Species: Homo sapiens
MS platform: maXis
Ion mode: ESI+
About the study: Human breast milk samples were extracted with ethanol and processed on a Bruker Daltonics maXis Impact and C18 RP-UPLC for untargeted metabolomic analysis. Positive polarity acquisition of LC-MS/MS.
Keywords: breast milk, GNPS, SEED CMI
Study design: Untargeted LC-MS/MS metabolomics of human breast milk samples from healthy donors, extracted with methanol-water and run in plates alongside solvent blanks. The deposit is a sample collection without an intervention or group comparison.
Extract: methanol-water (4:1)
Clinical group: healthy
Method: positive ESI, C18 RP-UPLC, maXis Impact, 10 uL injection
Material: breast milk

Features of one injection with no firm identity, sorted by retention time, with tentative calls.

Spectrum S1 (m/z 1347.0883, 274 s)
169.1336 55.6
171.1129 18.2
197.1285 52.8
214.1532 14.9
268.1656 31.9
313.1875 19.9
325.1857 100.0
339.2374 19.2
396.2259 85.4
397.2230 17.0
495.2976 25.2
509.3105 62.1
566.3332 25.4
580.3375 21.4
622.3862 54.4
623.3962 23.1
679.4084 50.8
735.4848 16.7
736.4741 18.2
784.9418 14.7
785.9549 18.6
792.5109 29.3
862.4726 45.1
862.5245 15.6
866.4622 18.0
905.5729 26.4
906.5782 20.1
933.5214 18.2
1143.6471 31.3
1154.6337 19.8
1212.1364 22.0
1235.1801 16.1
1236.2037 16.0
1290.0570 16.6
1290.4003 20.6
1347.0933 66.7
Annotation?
Low-mass fragments fit 171.1129 C8H15N2O2+, 169.1336 C9H17N2O+.

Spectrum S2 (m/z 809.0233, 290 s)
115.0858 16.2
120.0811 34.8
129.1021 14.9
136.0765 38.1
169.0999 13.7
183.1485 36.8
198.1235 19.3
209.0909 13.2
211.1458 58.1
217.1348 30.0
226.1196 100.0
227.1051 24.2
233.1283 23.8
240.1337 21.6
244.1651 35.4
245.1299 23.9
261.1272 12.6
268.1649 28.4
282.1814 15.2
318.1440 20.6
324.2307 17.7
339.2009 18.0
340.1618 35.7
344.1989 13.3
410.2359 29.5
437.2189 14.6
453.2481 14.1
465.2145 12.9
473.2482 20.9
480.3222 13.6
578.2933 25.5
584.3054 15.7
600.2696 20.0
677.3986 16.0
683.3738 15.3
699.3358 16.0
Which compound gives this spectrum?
Low-mass fragments fit 136.0765 C8H10NO+, 120.0811 C8H10N+, 115.0858 C5H11N2O+. Possible markers: 136.0765 (tyrosine immonium), 120.0811 (phenylalanine immonium).

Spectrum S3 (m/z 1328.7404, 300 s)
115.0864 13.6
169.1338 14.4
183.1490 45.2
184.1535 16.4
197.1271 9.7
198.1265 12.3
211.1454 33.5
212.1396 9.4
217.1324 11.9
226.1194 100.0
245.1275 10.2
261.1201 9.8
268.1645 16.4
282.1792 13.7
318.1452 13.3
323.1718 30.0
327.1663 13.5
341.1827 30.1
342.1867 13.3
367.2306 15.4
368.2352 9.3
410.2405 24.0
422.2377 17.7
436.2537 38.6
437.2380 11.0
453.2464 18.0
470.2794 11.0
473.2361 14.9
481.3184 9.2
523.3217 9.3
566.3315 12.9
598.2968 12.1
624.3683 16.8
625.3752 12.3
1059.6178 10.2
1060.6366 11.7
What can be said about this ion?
Low-mass fragments fit 169.1338 C9H17N2O+, 115.0864 C5H11N2O+.

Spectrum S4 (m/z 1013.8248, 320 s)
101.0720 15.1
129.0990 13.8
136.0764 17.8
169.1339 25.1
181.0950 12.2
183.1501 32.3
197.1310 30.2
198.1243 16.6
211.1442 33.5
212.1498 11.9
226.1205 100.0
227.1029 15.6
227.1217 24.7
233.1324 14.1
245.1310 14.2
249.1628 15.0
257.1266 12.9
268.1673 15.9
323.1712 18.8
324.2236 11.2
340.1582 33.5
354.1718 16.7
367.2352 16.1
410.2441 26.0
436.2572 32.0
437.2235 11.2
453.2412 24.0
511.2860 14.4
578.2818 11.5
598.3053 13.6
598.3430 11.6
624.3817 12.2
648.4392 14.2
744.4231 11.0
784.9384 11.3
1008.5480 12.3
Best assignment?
Low-mass fragments fit 169.1339 C9H17N2O+, 136.0764 C8H10NO+. Possible markers: 136.0764 (tyrosine immonium).

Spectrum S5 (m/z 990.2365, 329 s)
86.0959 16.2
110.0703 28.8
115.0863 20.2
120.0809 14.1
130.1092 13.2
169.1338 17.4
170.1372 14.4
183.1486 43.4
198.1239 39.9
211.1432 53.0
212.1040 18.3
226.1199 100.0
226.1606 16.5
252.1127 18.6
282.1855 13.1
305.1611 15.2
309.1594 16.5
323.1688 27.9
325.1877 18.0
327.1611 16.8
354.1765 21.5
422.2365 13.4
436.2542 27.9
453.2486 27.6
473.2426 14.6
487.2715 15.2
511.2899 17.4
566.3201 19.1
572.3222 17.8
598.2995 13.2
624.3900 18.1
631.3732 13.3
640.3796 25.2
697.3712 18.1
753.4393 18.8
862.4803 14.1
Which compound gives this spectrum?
Low-mass fragments fit 169.1338 C9H17N2O+, 120.0809 C8H10N+, 115.0863 C5H11N2O+, 86.0959 C5H12N+. Possible markers: 86.0959 (leucine or isoleucine immonium).

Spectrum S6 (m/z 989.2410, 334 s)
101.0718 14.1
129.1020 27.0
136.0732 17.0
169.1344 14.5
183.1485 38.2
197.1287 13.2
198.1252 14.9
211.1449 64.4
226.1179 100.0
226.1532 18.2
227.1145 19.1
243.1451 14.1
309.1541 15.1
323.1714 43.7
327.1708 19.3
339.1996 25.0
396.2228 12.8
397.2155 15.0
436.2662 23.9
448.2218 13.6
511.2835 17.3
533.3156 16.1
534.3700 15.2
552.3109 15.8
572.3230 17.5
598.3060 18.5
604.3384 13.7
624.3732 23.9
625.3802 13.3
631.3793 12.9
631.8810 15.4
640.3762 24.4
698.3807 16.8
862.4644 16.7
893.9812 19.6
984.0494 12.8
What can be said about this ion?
Low-mass fragments fit 169.1344 C9H17N2O+, 101.0718 C4H9N2O+.
